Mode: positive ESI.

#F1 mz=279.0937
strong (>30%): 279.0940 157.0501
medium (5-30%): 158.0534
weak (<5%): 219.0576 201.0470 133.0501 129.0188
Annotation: Tentative composition C18H16OP+. Observed at 532 s.

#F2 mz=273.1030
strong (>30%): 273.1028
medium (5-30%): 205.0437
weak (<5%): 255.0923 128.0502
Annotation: The ion is C18H13N2O+. A better scan would help confirm this. Observed at 548 s.

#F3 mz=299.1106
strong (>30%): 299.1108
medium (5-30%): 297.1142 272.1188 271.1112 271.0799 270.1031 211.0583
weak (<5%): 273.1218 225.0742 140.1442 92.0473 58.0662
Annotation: The ion is C12H20NaO7+. Observed at 548 s.

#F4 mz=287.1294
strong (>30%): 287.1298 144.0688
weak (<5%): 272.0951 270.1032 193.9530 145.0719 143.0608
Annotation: Tentative composition C18H15N4+. Estimated probability 0.64. Observed at 549 s.
Assigned peaks: m/z 287.1298 C18H15N4+ precursor | m/z 270.1032 C18H12N3+ loss of NH3 | m/z 144.0688 C9H8N2+• | m/z 143.0608 C9H7N2+

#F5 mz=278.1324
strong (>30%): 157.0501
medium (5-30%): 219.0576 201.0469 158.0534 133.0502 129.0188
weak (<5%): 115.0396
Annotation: Likely Triethyl citrate, CCOC(=O)CC(O)(CC(=O)OCC)C(=O)OCC (C12H20O7, [M+H]+). Class: Carboxylic acids and derivatives. What was isolated is the M+1 isotope of that ion. Estimated probability 0.84. Observed at 558 s.

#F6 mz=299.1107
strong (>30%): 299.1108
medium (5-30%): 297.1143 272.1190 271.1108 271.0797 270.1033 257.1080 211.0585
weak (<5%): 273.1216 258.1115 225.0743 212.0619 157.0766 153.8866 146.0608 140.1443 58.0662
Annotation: The ion is C12H20NaO7+. Observed at 559 s.

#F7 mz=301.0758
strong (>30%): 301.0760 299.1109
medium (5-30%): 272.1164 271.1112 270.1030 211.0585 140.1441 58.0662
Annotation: Tentative composition C18H15NaOP+. Another ion of the same compound would help confirm this. Much of the strong signal is not assigned to this ion. Observed at 559 s.

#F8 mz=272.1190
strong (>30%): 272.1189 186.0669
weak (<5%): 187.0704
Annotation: The ion is C18H14N3+. A better scan would help confirm this. Observed at 566 s.

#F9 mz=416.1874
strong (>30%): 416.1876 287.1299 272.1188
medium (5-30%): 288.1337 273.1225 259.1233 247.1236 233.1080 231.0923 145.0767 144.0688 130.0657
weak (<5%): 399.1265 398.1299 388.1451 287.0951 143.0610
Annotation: By mass alone: 145.0767 C9H9N2+, 130.0657 C9H8N+. No formula scored well. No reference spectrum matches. Observed at 566 s.

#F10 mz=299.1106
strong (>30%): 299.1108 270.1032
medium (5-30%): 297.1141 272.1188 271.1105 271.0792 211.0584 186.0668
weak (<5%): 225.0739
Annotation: The ion is C12H20NaO7+. Much of the strong signal is not assigned to this ion. Observed at 571 s.

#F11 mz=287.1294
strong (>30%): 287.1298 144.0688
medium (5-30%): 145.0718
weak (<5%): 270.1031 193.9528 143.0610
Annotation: Tentative composition C18H15N4+. Estimated probability 0.64. Observed at 572 s.
Assigned peaks: m/z 287.1298 C18H15N4+ precursor | m/z 270.1031 C18H12N3+ loss of NH3 | m/z 144.0688 C9H8N2+• | m/z 143.0610 C9H7N2+

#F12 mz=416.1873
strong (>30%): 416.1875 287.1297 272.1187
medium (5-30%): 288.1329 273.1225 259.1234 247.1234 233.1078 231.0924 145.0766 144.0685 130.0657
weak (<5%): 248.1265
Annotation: By mass alone: 145.0766 C9H9N2+, 130.0657 C9H8N+. No formula scored well. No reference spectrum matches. Observed at 578 s.

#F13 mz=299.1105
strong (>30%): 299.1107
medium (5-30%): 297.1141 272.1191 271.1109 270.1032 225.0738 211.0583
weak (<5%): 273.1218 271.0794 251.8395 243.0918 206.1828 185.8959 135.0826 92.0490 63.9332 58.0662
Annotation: The ion is C12H20NaO7+. Observed at 581 s.

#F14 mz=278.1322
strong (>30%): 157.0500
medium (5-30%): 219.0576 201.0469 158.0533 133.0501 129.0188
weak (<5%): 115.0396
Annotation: Likely Triethyl citrate, CCOC(=O)CC(O)(CC(=O)OCC)C(=O)OCC (C12H20O7, [M+H]+). Class: Carboxylic acids and derivatives. What was isolated is the M+1 isotope of that ion. Estimated probability 0.83. Observed at 581 s.

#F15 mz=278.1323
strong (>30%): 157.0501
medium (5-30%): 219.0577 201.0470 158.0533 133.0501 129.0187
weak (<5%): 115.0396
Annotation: Likely Triethyl citrate, CCOC(=O)CC(O)(CC(=O)OCC)C(=O)OCC (C12H20O7, [M+H]+). What was isolated is the M+1 isotope of that ion. Estimated probability 0.82. Observed at 593 s.

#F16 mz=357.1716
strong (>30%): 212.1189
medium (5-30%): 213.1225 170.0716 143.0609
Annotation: By mass alone: 170.0716 C10H8N3+, 143.0609 C9H7N2+. Candidate ion formulas, none certain: C14H25N6O3S+ (score 0.22, explains 96%). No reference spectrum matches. Observed at 593 s.

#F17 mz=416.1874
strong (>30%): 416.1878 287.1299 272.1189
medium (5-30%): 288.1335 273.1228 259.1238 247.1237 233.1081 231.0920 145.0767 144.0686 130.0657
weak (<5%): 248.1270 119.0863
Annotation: By mass alone: 145.0767 C9H9N2+, 130.0657 C9H8N+, 119.0863 C9H11+. No formula scored well. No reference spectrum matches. Observed at 599 s.

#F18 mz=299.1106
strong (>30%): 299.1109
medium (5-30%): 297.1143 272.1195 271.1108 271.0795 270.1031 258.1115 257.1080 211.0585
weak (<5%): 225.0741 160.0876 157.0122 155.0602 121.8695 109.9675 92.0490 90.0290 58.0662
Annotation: The ion is C12H20NaO7+. Observed at 602 s.

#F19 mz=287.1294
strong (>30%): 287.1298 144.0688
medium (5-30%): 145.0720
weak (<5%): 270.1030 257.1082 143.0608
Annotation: Tentative composition C18H15N4+. Estimated probability 0.64. Observed at 605 s.
Assigned peaks: m/z 287.1298 C18H15N4+ precursor | m/z 270.1030 C18H12N3+ loss of NH3 | m/z 144.0688 C9H8N2+• | m/z 143.0608 C9H7N2+

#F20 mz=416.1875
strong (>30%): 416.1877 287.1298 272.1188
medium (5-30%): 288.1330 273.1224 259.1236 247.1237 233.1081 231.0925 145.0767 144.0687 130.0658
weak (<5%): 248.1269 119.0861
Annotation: By mass alone: 145.0767 C9H9N2+, 130.0658 C9H8N+, 119.0861 C9H11+. No formula scored well. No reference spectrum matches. Observed at 610 s.

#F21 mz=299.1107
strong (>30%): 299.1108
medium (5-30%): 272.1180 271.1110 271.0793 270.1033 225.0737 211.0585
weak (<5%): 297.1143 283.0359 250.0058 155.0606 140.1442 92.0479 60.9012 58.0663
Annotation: The ion is C12H20NaO7+. Observed at 612 s.

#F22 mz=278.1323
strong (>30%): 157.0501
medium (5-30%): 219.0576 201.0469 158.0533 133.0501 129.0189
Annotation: Likely Triethyl citrate, CCOC(=O)CC(O)(CC(=O)OCC)C(=O)OCC (C12H20O7, [M+H]+). What was isolated is the M+1 isotope of that ion. Estimated probability 0.84. Observed at 615 s.

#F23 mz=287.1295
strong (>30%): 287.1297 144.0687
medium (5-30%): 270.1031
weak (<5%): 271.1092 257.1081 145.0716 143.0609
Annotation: Tentative composition C18H15N4+. Estimated probability 0.64. Observed at 616 s.
Assigned peaks: m/z 287.1297 C18H15N4+ precursor | m/z 270.1031 C18H12N3+ loss of NH3 | m/z 144.0687 C9H8N2+• | m/z 143.0609 C9H7N2+

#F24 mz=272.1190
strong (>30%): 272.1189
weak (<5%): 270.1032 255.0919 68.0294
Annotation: The ion is C18H14N3+. Observed at 619 s.

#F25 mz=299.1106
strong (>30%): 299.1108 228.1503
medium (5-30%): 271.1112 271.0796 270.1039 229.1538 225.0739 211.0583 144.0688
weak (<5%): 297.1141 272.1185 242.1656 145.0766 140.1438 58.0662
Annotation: The ion is C12H20NaO7+. Observed at 623 s.

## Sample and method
Organism: Homo sapiens
MS platform: Q Exactive
Run details: material: cultured cells
Data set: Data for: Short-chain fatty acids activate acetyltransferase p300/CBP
